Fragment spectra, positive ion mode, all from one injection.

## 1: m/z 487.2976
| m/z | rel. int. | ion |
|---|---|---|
| 319.109 | 185 | C17H20O4P+ |
| 375.172 | 999 | C21H28O4P+ |
| 431.235 | 149 | C25H36O4P+ |
Annotation?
[M+H]+ of C29H43O4P; best candidate, uncertain: CC(C)(C)c1cc2c(c(C(C)(C)C)c1)OP(=O)(O)Oc1c(cc(C(C)(C)C)cc1C(C)(C)C)C2. Class: Organic phosphoric acids and derivatives. RT = 366 s.
Possible structures for C29H43O4P [M+H]+ (probability): CC(C)(C)c1cc2c(c(C(C)(C)C)c1)OP(=O)(O)Oc1c(cc(C(C)(C)C)cc1C(C)(C)C)C2, p=0.54 | CC(C)(C)c1ccc2c(C(C)(C)C)c1Cc1c(C(C)(C)C)ccc(c1C(C)(C)C)OP(=O)(O)O2, p=0.04 | COP1(=O)Oc2c(cc(C(C)(C)C)cc2C(C)(C)C)-c2cc(C(C)(C)C)cc(C(C)(C)C)c2O1, p=0.04 | CC(C)(C)c1cc2c(c(C(C)(C)C)c1)Cc1c(cc(C(C)(C)C)cc1C(C)(C)C)OP(=O)(O)O2, p=0.04 | none of these, p=0.34

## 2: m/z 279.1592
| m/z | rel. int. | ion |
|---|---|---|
| 149.023 | 999 | C8H5O3+ |
Best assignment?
[M+H]+ of C16H22O4; a weak lead is Dibutyl phthalate, CCCCOC(=O)c1ccccc1C(=O)OCCCC or something close to it. Class: Benzene and substituted derivatives. RT = 371 s.
Possible structures for C16H22O4 [M+H]+ (probability): Dibutyl phthalate, CCCCOC(=O)c1ccccc1C(=O)OCCCC, p=0.52 | Diisobutyl phthalate, CC(C)COC(=O)c1ccccc1C(=O)OCC(C)C, p=0.07 | MEHP, CCCCC(CC)COC(=O)c1ccccc1C(=O)O, p=0.05 | none of these, p=0.36

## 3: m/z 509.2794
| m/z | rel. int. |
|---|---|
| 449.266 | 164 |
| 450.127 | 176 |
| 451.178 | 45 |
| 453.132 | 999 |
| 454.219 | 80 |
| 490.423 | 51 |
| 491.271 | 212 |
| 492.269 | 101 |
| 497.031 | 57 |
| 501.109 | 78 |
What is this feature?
Ion formula probably C29H43NaO4P+. Another ion of the same compound would help confirm this. RT = 378 s

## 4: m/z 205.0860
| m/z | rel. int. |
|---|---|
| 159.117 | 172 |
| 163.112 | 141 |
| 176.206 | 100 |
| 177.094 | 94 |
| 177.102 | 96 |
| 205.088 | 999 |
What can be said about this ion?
Ion formula probably C12H13O3+. This scan alone may not settle the call. RT = 388 s

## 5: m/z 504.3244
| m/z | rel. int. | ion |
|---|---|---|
| 133.086 | 62 |  |
| 146.981 | 94 |  |
| 299.258 | 69 |  |
| 343.126 | 87 |  |
| 368.198 | 86 | C19H31NO4P+ |
| 375.172 | 999 | C21H28O4P+ |
| 431.235 | 694 | C25H36O4P+ |
| 444.259 | 151 |  |
| 485.397 | 69 |  |
| 487.297 | 241 | C29H44O4P+ |
Identity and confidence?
Ion formula probably C29H47NO4P+. RT = 389 s.
Possible structures for C29H43O4P [M+NH4]+ (probability): CC(C)(C)c1cc2c(c(C(C)(C)C)c1)OP(=O)(O)Oc1c(cc(C(C)(C)C)cc1C(C)(C)C)C2, p=0.47 | none of these, p=0.53

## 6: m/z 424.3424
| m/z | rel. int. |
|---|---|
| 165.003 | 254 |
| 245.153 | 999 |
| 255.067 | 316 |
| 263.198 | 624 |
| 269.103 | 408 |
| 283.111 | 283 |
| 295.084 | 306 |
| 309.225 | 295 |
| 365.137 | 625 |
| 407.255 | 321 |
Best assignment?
Ion formula probably C25H46NO4+. This scan alone may not settle the call. Much of the strong signal is not assigned to this ion. RT = 398 s

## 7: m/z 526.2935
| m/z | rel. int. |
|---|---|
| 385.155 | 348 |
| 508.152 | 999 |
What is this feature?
Ion formula probably C30H36N7O2+. This scan alone may not settle the call. Much of the strong signal is not assigned to this ion. RT = 406 s

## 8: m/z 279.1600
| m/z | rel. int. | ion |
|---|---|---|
| 104.107 | 116 |  |
| 149.023 | 999 | C8H5O3+ |
| 184.074 | 133 | C9H12O4+• |
| 240.100 | 225 |  |
Best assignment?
C16H23O4+; most likely C16H22O4 as [M+H]+. No structure assigned. Class: Benzene and substituted derivatives. RT = 410 s.
Possible structures for C16H22O4 [M+H]+ (probability): Dibutyl phthalate, CCCCOC(=O)c1ccccc1C(=O)OCCCC, p=0.30 | Diisobutyl phthalate, CC(C)COC(=O)c1ccccc1C(=O)OCC(C)C, p=0.07 | MEHP, CCCCC(CC)COC(=O)c1ccccc1C(=O)O, p=0.05 | none of these, p=0.58

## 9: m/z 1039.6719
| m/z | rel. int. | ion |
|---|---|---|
| 104.107 | 570 | C5H14NO+ |
| 184.074 | 999 | C5H15NO4P+ |
| 502.330 | 172 |  |
| 520.341 | 963 |  |
| 521.343 | 154 |  |
Annotation?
Ion formula probably C52H101N2O14P2+. Class: Glycerophospholipids. RT = 411 s

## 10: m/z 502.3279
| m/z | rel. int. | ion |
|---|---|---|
| 95.085 | 10 | C7H11+ |
| 125.000 | 42 | C2H6O4P+ |
| 163.016 | 79 | C5H8O4P+ |
| 166.063 | 11 | C5H13NO3P+ |
| 181.026 | 32 | C5H10O5P+ |
| 184.074 | 15 | C5H15NO4P+ |
| 361.274 | 27 | C23H37O3+ |
| 443.257 | 187 | C23H40O6P+ |
| 444.260 | 24 |  |
| 502.330 | 999 | C26H49NO6P+ precursor |
Best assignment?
Ion formula probably C26H49NO6P+. RT = 412 s

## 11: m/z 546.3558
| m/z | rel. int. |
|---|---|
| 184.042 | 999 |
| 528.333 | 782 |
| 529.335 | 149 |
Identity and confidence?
The ion is C28H53NO7P+. This scan alone may not settle the call. Much of the strong signal is not assigned to this ion. RT = 423 s

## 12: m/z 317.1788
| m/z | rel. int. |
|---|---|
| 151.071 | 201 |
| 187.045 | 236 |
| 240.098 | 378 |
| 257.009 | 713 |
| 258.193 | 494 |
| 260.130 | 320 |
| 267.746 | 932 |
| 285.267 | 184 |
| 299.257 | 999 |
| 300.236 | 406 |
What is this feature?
Unknown. RT = 433 s

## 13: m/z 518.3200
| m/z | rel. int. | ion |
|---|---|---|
| 146.982 | 558 | C2H5NaO4P+ |
| 313.274 | 347 | C19H37O3+ |
| 459.249 | 999 | C21H41NaO7P+ |
| 518.323 | 389 | C24H50NNaO7P+ precursor |
Best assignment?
Tentatively the lipid LPC 16:0 (C24H50NO7P, [M+Na]+). RT = 433 s

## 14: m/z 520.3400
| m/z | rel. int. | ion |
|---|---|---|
| 104.107 | 372 | C5H14NO+ |
| 146.982 | 56 |  |
| 184.074 | 999 | C5H15NO4P+ |
| 461.254 | 42 |  |
| 502.330 | 89 | C26H49NO6P+ |
| 520.340 | 187 | C26H51NO7P+ precursor |
Best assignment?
C26H51NO7P+; most likely C26H50NO7P as [M+H]+. No structure assigned. Class: Glycerophospholipids. RT = 438 s

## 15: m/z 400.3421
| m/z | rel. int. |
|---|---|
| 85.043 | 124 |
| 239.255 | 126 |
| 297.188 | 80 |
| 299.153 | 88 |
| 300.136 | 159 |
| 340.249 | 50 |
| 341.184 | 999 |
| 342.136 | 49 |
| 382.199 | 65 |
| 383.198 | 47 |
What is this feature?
The ion is C23H46NO4+. Much of the strong signal is not assigned to this ion. RT = 443 s

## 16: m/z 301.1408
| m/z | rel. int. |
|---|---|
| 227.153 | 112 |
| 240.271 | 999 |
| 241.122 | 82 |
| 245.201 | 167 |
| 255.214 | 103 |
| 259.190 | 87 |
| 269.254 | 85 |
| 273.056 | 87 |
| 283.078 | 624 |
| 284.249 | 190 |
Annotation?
The ion is C16H22NaO4+. Another ion of the same compound would help confirm this. Much of the strong signal is not assigned to this ion. RT = 445 s

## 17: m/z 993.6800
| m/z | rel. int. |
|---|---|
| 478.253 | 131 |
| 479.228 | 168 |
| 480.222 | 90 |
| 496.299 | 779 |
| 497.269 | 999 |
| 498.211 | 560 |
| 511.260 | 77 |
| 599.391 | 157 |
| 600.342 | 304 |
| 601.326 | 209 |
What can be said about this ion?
Ion formula probably C48H101N2O14P2+. The selected precursor is its M+2 isotope peak. RT = 453 s

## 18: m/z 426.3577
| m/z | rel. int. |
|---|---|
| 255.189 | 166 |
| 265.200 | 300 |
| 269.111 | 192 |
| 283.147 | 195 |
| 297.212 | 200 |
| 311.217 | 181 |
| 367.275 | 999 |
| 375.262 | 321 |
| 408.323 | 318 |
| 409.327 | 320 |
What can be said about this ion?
Ion formula probably C25H48NO4+. This scan alone may not settle the call. RT = 462 s

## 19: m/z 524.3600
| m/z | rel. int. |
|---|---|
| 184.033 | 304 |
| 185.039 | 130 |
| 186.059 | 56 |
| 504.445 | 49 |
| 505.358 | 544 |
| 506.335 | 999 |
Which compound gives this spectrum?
Ion formula probably C26H53NO7P+. The selected precursor is its M+2 isotope peak. RT = 466 s

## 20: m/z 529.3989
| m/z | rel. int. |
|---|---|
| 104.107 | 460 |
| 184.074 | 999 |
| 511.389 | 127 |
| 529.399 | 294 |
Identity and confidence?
Ranked ion formulas (unconfirmed): C25H58N2O7P+ (100% of fragment height). Losses from the precursor: H2O to 511.389. Small ions: 104.107 C5H14NO+. Commonly read as 104.107 (choline), though other structures fit. RT = 467 s

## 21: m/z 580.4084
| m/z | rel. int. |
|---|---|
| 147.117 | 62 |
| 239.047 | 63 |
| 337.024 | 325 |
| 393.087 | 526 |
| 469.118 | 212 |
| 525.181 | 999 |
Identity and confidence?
Ion formula probably C28H59N3O7P+. This scan alone may not settle the call. Much of the strong signal is not assigned to this ion. RT = 468 s

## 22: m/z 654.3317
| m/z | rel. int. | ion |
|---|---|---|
| 117.043 | 62 |  |
| 369.182 | 176 | C19H30O5P+ |
| 392.979 | 62 |  |
| 393.085 | 70 | C15H23O8P2+ |
| 525.185 | 296 |  |
| 542.199 | 97 |  |
| 581.244 | 999 | C29H43O8P2+ |
| 598.268 | 273 | C29H46NO8P2+ |
| 637.306 | 433 | C33H51O8P2+ |
| 654.329 | 203 | C33H54NO8P2+ precursor |
Identity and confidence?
Ion formula probably C33H54NO8P2+. RT = 469 s

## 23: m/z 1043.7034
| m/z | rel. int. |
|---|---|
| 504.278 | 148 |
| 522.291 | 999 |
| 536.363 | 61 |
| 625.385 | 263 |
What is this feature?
Ion formula probably C52H105N2O14P2+. This scan alone may not settle the call. Much of the strong signal is not assigned to this ion. RT = 472 s

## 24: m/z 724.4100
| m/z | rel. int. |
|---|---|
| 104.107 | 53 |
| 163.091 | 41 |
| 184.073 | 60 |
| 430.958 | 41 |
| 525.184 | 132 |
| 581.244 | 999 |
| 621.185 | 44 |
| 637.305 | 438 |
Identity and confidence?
Ranked ion formulas (unconfirmed): C34H62NO15+ (63% of fragment height). Assuming C34H62NO15+: fragment formulas: 637.305 C29H49O15+, 581.244 C25H41O15+, 525.184 C21H33O15+. RT = 474 s

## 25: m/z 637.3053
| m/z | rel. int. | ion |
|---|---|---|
| 337.024 | 64 | C11H15O8P2+ |
| 393.087 | 158 | C15H23O8P2+ |
| 469.117 | 43 | C21H27O8P2+ |
| 525.181 | 373 | C25H35O8P2+ |
| 581.243 | 999 | C29H43O8P2+ |
| 637.306 | 132 | C33H51O8P2+ precursor |
Best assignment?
Ion formula probably C33H51O8P2+. Another ion of the same compound would help confirm this. RT = 476 s

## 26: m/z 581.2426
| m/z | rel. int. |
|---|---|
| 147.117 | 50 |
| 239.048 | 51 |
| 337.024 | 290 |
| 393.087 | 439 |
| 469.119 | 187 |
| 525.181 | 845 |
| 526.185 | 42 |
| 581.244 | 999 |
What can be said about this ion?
Losses from the precursor: C4H8 to 525.181. Small ions: 147.117 C11H15+. RT = 477 s

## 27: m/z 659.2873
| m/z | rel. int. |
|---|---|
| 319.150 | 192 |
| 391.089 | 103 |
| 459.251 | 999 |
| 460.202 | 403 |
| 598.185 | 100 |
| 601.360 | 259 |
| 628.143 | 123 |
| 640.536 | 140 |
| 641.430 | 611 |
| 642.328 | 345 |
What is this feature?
Ion formula probably C33H50NaO8P2+. Another ion of the same compound would help confirm this. RT = 484 s

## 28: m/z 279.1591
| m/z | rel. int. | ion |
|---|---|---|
| 149.024 | 999 | C8H5O3+ |
What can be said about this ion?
[M+H]+ of C16H22O4; a weak lead is Dibutyl phthalate, CCCCOC(=O)c1ccccc1C(=O)OCCCC or something close to it. Class: Benzene and substituted derivatives. RT = 496 s.
Possible structures for C16H22O4 [M+H]+ (probability): Dibutyl phthalate, CCCCOC(=O)c1ccccc1C(=O)OCCCC, p=0.52 | Diisobutyl phthalate, CC(C)COC(=O)c1ccccc1C(=O)OCC(C)C, p=0.07 | MEHP, CCCCC(CC)COC(=O)c1ccccc1C(=O)O, p=0.05 | none of these, p=0.36

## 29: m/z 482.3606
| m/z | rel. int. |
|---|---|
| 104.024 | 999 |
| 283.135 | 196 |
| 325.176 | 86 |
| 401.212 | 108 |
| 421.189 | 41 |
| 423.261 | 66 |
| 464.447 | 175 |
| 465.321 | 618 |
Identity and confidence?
The ion is C24H53NO6P+. This scan alone may not settle the call. RT = 504 s

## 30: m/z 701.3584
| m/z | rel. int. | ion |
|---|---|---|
| 189.031 | 144 | C7H10O4P+ |
| 241.063 | 216 | C11H14O4P+ |
| 245.094 | 368 | C11H18O4P+ |
| 401.209 | 999 | C20H34O6P+ |
Annotation?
Ion formula probably C35H59O10P2+. RT = 505 s

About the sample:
Organism or sample type: Homo sapiens
Mass spectrometer: LTQ Velos ETD
Study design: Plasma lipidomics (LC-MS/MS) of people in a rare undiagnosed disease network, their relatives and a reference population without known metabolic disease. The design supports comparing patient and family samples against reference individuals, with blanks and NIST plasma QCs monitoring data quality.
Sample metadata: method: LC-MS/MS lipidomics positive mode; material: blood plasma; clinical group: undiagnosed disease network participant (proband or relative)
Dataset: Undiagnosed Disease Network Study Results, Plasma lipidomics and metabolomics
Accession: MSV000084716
